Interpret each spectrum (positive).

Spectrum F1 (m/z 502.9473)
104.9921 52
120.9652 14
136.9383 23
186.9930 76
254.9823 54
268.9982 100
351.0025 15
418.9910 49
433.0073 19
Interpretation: Reads as salt cluster ion (C10H12O10F3Na5K+). Estimated probability 0.50. RT 18.1 min. CE 20.

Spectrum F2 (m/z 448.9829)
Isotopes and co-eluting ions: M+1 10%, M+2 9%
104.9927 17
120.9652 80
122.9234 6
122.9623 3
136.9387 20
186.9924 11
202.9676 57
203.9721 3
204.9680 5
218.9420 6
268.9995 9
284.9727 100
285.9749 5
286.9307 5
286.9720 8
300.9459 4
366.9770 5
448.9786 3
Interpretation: Likely inorganic or metal-containing ion. Estimated probability 0.80. RT 18.2 min. CE 20.

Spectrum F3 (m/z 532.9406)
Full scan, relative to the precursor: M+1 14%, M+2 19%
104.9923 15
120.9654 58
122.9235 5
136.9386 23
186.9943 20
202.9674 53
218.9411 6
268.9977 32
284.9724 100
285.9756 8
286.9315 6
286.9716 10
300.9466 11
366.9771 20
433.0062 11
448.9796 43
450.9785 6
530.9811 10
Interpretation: Likely inorganic or metal-containing ion. Estimated probability 0.80. RT 18.2 min. CE 20.

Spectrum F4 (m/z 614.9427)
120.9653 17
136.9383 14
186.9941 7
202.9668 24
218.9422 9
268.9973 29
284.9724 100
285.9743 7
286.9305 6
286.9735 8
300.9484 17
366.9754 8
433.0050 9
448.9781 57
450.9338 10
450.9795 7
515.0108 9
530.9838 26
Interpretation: Likely inorganic or metal-containing ion. Estimated probability 0.80. RT 18.2 min. CE 20.

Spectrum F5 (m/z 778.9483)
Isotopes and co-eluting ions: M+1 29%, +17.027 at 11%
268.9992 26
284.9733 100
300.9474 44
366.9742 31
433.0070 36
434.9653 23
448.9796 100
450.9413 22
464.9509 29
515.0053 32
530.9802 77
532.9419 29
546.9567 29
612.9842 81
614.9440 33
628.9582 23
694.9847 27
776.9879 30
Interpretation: Reads as salt cluster ion (C15H25O20PNa8K+). Estimated probability 0.89. RT 18.2 min. CE 20.

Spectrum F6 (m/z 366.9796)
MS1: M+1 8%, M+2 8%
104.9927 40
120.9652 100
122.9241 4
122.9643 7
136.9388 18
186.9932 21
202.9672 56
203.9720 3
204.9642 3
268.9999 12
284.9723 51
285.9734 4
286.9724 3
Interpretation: Likely inorganic or metal-containing ion. Estimated probability 0.80. RT 18.2 min. CE 20.

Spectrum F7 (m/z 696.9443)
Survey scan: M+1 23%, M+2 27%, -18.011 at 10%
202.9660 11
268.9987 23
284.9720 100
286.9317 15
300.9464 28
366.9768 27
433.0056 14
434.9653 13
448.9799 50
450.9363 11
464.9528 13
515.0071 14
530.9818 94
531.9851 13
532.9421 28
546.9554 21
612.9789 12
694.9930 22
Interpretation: Likely inorganic or metal-containing ion. Estimated probability 0.80. RT 18.2 min. CE 20.

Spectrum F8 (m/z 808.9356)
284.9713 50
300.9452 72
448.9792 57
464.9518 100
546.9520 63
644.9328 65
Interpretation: Reads as salt cluster ion (C16H27O20PNa7K2+). Estimated probability 0.73. RT 18.2 min. CE 20.

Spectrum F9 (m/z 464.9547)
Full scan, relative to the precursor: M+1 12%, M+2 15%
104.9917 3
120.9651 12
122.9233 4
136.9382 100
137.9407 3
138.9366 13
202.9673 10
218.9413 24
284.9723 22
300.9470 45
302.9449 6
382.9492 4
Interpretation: Likely inorganic or metal-containing ion. Estimated probability 0.80. RT 18.2 min. CE 20.

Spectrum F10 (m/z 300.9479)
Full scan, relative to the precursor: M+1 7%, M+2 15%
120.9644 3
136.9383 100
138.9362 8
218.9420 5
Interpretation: Reads as salt cluster ion (C6H9O6Na2K2+). A better scan would help confirm this. Estimated probability 0.95. RT 18.2 min. CE 20.

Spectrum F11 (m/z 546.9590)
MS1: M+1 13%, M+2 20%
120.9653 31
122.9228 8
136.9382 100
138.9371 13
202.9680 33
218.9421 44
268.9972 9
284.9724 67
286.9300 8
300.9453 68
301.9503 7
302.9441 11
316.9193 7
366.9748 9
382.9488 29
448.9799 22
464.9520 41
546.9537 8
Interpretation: Likely inorganic or metal-containing ion. Estimated probability 0.80. RT 18.2 min. CE 20.

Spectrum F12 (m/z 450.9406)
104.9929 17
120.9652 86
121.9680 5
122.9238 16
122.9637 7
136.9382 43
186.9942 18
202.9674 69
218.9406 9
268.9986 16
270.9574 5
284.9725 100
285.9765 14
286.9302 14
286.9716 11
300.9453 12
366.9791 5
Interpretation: Likely inorganic or metal-containing ion. Estimated probability 0.80. RT 18.2 min. CE 20.

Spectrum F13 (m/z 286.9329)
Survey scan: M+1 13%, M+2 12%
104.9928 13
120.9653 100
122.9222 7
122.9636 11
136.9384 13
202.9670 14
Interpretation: Likely inorganic or metal-containing ion. Estimated probability 0.80. RT 18.2 min. CE 20.

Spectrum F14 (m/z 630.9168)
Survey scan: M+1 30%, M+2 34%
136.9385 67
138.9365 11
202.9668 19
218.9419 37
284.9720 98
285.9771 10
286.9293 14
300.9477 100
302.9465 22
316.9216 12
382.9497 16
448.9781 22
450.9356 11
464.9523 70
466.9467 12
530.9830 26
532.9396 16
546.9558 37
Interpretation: Likely inorganic or metal-containing ion. Estimated probability 0.80. RT 18.2 min. CE 20.

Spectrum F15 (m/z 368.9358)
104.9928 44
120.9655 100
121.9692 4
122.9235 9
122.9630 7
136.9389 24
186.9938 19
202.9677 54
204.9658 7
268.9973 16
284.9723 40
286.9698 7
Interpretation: Likely inorganic or metal-containing ion. Estimated probability 0.80. RT 18.2 min. CE 20.

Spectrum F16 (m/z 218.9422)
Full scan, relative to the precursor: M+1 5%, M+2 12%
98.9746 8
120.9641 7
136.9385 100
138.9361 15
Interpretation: Reads as salt cluster ion (C2H6O6PNaK+). A better scan would help confirm this. Estimated probability 0.95. RT 18.3 min. CE 20.

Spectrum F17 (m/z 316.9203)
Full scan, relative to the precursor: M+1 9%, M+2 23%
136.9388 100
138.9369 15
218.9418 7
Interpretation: Reads as salt cluster ion (C4H5N2O7Na2K2+). Estimated probability 0.94. RT 18.3 min. CE 20.

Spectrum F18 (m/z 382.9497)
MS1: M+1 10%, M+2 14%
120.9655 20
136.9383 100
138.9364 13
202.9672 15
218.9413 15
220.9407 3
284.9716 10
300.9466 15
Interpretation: Likely inorganic or metal-containing ion. Estimated probability 0.80. RT 18.3 min. CE 20.

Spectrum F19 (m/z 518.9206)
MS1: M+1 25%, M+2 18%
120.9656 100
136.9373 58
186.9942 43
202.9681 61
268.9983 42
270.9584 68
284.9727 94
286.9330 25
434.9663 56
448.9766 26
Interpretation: Likely inorganic or metal-containing ion. Estimated probability 0.80. RT 18.3 min. CE 20.

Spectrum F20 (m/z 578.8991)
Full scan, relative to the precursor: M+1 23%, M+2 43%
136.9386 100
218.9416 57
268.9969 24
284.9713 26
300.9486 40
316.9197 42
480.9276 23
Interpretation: Likely inorganic or metal-containing ion. Estimated probability 0.80. RT 18.3 min. CE 20.

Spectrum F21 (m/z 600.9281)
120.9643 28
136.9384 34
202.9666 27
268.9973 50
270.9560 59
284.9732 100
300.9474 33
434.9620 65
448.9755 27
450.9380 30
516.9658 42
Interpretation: Likely inorganic or metal-containing ion. Estimated probability 0.80. RT 18.3 min. CE 20.

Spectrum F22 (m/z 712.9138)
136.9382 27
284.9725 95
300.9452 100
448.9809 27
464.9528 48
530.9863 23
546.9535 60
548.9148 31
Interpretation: Reads as salt cluster ion (C13H21O18SNa6K2+). Estimated probability 0.77. RT 18.3 min. CE 20.

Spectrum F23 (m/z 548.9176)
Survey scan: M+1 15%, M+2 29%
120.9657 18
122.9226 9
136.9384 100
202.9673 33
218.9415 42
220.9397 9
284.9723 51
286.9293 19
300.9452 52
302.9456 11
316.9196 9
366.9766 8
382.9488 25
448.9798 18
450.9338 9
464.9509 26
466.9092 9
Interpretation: Likely inorganic or metal-containing ion. Estimated probability 0.80. RT 18.3 min. CE 20.

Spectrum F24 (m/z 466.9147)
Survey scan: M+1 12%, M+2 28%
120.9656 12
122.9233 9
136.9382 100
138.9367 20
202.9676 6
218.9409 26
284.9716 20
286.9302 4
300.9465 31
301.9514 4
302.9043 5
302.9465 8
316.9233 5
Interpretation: Likely inorganic or metal-containing ion. Estimated probability 0.80. RT 18.3 min. CE 20.

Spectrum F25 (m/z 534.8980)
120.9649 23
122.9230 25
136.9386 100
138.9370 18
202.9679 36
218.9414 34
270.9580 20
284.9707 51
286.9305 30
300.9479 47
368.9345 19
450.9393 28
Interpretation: Likely inorganic or metal-containing ion. Estimated probability 0.80. RT 18.3 min. CE 20.

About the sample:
Organism: Homo sapiens
Mass spectrometer: Bruker Impact II QqTOF
Run details: clinical group: compensated NAFLD-related cirrhosis; material: serum; method: HILIC; SeQuant ZIC-pHILIC Column; Bruker Impact II QqTOF; chromatography: HILIC; SeQuant ZIC-pHILIC Column
Title: Cirrhosis-related metabolomics study
